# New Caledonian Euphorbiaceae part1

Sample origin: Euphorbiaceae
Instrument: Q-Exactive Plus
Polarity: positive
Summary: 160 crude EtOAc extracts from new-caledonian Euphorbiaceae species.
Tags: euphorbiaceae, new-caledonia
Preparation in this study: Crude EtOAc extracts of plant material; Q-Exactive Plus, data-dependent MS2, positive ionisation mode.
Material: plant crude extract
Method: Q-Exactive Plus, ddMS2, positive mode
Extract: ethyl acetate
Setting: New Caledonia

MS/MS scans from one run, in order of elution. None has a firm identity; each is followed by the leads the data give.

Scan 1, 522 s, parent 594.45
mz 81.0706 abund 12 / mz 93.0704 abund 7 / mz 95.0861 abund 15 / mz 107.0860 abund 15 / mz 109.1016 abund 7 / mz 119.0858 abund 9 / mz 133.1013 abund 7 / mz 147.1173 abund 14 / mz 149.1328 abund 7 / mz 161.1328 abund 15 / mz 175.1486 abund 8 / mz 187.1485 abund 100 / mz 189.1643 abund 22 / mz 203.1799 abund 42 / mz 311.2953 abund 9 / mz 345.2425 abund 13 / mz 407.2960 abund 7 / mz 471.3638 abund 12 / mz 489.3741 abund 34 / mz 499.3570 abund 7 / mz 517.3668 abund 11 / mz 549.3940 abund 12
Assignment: By mass alone: 161.1328 C12H17+, 149.1328 C11H17+, 119.0858 C9H11+, 109.1016 C8H13+, 107.0860 C8H11+, 95.0861 C7H11+, 93.0704 C7H9+, 81.0706 C6H9+. Formula: undetermined. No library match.

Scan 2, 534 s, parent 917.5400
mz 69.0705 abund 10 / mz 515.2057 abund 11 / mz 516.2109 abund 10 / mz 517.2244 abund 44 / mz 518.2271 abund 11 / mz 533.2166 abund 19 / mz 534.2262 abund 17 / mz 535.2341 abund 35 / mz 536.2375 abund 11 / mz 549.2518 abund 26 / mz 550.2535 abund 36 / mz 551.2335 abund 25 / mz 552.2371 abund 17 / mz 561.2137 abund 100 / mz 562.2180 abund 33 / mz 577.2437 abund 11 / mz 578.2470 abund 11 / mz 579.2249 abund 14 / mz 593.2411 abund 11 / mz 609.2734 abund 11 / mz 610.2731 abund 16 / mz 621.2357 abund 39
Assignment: By mass alone: 69.0705 C5H9+. Formula: undetermined. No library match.

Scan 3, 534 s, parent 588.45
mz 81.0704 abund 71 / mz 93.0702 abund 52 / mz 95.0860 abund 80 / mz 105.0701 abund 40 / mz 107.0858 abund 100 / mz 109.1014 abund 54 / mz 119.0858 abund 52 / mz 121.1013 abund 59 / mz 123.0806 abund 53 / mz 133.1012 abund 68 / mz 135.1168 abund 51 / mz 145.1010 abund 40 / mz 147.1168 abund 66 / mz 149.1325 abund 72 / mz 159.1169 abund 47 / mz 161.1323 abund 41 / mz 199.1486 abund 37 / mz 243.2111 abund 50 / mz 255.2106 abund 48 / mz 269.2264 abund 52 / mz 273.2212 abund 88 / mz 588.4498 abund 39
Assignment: Best ion formula, uncertain: C40H59O3+. What was isolated is the M+1 isotope of that ion.

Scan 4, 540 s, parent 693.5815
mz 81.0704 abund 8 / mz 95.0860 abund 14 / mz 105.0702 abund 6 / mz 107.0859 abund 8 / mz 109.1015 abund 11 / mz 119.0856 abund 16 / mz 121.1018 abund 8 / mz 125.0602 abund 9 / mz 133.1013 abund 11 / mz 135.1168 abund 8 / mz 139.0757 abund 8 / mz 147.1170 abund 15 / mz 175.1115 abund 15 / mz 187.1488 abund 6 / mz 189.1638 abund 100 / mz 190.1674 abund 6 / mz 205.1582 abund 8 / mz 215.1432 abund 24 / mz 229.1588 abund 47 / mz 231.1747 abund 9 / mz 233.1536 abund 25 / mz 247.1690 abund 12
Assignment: By mass alone: 125.0602 C7H9O2+, 119.0856 C9H11+, 109.1015 C8H13+, 107.0859 C8H11+, 105.0702 C8H9+, 95.0860 C7H11+, 81.0704 C6H9+. Formula: undetermined. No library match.

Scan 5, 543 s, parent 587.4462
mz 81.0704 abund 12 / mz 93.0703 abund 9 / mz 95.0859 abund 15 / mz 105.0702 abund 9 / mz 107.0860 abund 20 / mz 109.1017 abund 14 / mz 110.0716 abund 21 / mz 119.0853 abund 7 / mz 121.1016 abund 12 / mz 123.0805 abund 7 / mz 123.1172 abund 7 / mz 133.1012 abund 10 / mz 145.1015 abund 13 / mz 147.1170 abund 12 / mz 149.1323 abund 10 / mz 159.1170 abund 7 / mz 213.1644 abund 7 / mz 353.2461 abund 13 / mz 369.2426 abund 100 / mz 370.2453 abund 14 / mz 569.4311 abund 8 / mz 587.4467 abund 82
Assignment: By mass alone: 149.1323 C11H17+, 123.1172 C9H15+, 123.0805 C8H11O+, 119.0853 C9H11+, 110.0716 C5H8N3+, 109.1017 C8H13+, 107.0860 C8H11+, 105.0702 C8H9+, 95.0859 C7H11+, 93.0703 C7H9+, 81.0704 C6H9+. Commonly read as 110.0716 (histidine immonium), though other structures fit. Formula: undetermined. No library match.

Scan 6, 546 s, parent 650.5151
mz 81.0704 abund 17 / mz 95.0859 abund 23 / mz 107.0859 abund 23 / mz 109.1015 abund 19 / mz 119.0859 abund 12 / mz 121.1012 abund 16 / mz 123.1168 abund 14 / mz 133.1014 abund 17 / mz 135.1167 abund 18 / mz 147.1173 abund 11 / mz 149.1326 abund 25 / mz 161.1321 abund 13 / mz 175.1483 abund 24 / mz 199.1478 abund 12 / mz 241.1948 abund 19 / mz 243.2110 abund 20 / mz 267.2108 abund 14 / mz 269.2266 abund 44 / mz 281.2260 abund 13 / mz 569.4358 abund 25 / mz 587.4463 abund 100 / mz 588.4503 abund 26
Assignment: By mass alone: 161.1321 C12H17+, 149.1326 C11H17+, 123.1168 C9H15+, 119.0859 C9H11+, 109.1015 C8H13+, 107.0859 C8H11+, 95.0859 C7H11+, 81.0704 C6H9+. Formula: undetermined. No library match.

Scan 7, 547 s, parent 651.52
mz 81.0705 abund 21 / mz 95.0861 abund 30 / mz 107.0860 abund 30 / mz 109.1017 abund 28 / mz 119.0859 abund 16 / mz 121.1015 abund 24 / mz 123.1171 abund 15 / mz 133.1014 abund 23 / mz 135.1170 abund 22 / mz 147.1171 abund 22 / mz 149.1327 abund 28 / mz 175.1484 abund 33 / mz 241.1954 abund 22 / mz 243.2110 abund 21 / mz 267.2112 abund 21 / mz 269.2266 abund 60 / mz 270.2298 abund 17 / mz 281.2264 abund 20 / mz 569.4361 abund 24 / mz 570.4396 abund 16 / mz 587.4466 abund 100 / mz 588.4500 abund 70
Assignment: By mass alone: 149.1327 C11H17+, 123.1171 C9H15+, 119.0859 C9H11+, 109.1017 C8H13+, 107.0860 C8H11+, 95.0861 C7H11+, 81.0705 C6H9+. Formula: undetermined. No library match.

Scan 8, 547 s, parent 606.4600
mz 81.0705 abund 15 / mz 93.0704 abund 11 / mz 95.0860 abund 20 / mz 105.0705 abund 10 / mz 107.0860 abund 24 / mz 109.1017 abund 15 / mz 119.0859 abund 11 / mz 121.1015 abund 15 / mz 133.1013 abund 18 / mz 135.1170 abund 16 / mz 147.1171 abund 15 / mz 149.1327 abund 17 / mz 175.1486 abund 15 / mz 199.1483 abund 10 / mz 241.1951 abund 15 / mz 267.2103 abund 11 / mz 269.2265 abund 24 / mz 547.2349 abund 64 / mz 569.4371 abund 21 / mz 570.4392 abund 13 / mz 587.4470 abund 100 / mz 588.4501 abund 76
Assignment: Composition C40H61O4+; not identified further. What was isolated is the M+1 isotope of that ion.

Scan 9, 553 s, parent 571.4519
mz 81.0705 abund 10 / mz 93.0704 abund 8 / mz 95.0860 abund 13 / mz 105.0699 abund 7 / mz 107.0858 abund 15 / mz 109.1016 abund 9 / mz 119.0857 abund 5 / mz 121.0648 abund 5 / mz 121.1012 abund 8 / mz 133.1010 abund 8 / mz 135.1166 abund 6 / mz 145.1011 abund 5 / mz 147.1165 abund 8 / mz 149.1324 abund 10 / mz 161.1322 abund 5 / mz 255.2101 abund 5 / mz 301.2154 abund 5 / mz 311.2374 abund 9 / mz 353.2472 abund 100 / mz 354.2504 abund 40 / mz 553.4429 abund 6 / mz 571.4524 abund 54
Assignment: By mass alone: 161.1322 C12H17+, 149.1324 C11H17+, 121.0648 C8H9O+, 119.0857 C9H11+, 109.1016 C8H13+, 107.0858 C8H11+, 105.0699 C8H9+, 95.0860 C7H11+, 93.0704 C7H9+, 81.0705 C6H9+. Formula: undetermined. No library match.

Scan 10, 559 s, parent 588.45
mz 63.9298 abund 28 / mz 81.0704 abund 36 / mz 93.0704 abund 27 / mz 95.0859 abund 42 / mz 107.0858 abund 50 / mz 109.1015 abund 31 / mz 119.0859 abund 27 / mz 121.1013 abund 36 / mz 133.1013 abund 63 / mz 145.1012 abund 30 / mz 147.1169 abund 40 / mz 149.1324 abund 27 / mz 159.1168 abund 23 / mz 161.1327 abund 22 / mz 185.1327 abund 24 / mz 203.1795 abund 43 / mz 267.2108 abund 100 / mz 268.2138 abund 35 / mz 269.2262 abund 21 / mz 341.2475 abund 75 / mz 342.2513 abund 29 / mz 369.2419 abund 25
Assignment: By mass alone: 161.1327 C12H17+, 149.1324 C11H17+, 119.0859 C9H11+, 109.1015 C8H13+, 107.0858 C8H11+, 95.0859 C7H11+, 93.0704 C7H9+, 81.0704 C6H9+. Formula: undetermined. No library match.

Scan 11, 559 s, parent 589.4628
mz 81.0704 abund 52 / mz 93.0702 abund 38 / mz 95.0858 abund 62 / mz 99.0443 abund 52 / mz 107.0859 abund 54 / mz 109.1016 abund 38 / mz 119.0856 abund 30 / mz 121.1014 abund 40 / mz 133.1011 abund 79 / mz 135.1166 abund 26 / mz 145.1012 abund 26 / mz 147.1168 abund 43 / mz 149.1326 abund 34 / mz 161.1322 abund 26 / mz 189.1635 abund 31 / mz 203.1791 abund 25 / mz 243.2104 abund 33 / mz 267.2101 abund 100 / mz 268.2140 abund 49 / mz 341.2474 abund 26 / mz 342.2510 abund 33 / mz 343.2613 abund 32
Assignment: By mass alone: 161.1322 C12H17+, 149.1326 C11H17+, 119.0856 C9H11+, 109.1016 C8H13+, 107.0859 C8H11+, 99.0443 C5H7O2+, 95.0858 C7H11+, 93.0702 C7H9+, 81.0704 C6H9+. Formula: undetermined. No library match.

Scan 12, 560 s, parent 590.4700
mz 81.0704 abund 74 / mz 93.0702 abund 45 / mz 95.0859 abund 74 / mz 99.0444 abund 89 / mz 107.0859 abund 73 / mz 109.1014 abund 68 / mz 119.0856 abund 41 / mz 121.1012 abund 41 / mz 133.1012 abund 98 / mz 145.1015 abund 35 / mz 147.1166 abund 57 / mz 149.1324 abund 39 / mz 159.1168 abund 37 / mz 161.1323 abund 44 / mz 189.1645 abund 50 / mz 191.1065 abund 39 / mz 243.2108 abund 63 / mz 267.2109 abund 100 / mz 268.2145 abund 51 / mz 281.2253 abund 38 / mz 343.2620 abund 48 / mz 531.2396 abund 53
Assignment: By mass alone: 161.1323 C12H17+, 149.1324 C11H17+, 119.0856 C9H11+, 109.1014 C8H13+, 107.0859 C8H11+, 99.0444 C5H7O2+, 95.0859 C7H11+, 93.0702 C7H9+, 81.0704 C6H9+. Formula: undetermined. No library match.

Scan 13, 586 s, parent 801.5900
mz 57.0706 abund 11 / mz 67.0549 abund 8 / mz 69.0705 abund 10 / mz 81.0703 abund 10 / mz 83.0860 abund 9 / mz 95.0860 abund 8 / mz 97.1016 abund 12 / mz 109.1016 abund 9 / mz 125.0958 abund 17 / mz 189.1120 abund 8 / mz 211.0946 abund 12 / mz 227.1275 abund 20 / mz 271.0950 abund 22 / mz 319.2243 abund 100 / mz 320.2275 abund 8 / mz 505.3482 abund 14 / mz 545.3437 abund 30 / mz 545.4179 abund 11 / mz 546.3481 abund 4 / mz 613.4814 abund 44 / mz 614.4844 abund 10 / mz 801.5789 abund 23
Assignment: By mass alone: 109.1016 C8H13+, 97.1016 C7H13+, 95.0860 C7H11+, 83.0860 C6H11+, 81.0703 C6H9+, 69.0705 C5H9+, 67.0549 C5H7+, 57.0706 C4H9+. Formula: undetermined. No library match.

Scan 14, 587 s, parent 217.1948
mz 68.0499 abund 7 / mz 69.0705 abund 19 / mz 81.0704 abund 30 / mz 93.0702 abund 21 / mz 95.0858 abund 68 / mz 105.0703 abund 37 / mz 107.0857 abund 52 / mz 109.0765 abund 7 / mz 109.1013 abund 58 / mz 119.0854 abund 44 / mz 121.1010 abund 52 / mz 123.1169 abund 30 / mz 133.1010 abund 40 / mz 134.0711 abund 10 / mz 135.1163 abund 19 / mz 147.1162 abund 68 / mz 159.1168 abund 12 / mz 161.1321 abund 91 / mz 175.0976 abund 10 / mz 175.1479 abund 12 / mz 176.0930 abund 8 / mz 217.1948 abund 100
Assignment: Possibly a dimer of the ion at 109.1013. By mass alone: 161.1321 C12H17+, 123.1169 C9H15+, 119.0854 C9H11+, 109.1013 C8H13+, 107.0857 C8H11+, 105.0703 C8H9+, 95.0858 C7H11+, 93.0702 C7H9+, 81.0704 C6H9+, 69.0705 C5H9+. Formula: undetermined. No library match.

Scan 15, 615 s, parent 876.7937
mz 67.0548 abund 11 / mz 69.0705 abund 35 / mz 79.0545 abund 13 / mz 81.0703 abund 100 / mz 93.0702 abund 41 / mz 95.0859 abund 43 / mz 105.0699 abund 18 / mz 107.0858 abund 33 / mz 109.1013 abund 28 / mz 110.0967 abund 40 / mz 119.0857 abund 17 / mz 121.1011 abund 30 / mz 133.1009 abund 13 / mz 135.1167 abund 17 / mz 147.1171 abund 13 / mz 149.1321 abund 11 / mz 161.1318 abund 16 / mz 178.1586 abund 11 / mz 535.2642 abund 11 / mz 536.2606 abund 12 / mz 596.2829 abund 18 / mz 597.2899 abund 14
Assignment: By mass alone: 149.1321 C11H17+, 119.0857 C9H11+, 110.0967 C7H12N+, 109.1013 C8H13+, 107.0858 C8H11+, 105.0699 C8H9+, 95.0859 C7H11+, 93.0702 C7H9+, 81.0703 C6H9+, 79.0545 C6H7+, 69.0705 C5H9+, 67.0548 C5H7+. Formula: undetermined. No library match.

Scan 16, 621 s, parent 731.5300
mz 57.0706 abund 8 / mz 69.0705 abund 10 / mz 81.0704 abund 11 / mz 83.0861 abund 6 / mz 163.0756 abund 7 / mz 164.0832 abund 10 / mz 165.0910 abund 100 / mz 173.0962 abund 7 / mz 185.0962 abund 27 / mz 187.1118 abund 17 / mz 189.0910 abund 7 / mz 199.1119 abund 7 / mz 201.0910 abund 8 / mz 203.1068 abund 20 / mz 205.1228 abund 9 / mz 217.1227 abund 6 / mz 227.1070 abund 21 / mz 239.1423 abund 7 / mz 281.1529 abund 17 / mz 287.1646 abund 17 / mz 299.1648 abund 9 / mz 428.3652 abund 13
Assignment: By mass alone: 83.0861 C6H11+, 81.0704 C6H9+, 69.0705 C5H9+, 57.0706 C4H9+. Formula: undetermined. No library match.

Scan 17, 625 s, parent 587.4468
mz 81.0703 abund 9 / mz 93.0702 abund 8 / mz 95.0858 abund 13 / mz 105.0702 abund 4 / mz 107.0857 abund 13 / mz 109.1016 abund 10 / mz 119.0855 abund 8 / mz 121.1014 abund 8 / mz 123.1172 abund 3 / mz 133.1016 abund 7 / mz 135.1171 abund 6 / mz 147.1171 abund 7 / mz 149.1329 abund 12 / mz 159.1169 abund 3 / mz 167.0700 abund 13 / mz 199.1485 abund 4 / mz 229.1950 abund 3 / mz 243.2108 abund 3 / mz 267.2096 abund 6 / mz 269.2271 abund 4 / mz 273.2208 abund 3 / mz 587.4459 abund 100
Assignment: By mass alone: 149.1329 C11H17+, 123.1172 C9H15+, 119.0855 C9H11+, 109.1016 C8H13+, 107.0857 C8H11+, 105.0702 C8H9+, 95.0858 C7H11+, 93.0702 C7H9+, 81.0703 C6H9+. Formula: undetermined. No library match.

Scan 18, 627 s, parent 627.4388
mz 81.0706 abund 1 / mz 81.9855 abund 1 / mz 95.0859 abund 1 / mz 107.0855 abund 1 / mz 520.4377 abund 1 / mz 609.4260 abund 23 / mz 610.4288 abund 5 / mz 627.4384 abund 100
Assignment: By mass alone: 107.0855 C8H11+. Formula: undetermined. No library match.

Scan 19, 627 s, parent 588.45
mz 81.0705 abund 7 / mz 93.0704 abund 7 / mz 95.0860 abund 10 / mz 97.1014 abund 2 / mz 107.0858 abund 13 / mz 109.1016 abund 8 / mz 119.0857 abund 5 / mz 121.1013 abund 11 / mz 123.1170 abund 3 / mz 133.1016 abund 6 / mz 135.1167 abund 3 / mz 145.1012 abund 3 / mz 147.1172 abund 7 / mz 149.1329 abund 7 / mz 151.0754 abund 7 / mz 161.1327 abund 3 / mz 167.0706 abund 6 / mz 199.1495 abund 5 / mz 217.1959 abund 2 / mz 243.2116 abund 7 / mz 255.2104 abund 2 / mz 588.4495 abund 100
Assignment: Best ion formula, uncertain: C40H59O3+. What was isolated is the M+1 isotope of that ion.

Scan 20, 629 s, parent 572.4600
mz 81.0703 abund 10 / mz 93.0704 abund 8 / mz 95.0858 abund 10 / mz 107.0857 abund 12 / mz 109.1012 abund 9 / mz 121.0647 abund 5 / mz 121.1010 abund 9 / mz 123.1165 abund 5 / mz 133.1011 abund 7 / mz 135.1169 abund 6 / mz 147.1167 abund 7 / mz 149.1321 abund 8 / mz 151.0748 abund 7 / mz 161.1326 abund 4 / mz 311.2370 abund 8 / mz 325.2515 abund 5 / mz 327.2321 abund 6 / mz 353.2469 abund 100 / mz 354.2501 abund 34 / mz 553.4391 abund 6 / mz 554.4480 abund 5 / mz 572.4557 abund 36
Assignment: By mass alone: 149.1321 C11H17+, 121.0647 C8H9O+, 109.1012 C8H13+, 107.0857 C8H11+, 95.0858 C7H11+, 93.0704 C7H9+, 81.0703 C6H9+. Formula: undetermined. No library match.

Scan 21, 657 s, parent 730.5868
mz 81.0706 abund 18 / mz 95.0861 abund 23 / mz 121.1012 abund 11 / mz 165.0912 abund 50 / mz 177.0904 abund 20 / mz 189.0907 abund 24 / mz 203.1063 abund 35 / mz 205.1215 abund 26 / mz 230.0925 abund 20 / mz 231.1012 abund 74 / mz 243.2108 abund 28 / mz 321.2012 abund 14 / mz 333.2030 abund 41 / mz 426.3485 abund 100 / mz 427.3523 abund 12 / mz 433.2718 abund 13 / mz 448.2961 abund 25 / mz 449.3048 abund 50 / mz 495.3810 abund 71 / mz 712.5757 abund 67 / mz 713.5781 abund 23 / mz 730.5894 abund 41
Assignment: By mass alone: 95.0861 C7H11+, 81.0706 C6H9+. Formula: undetermined. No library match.
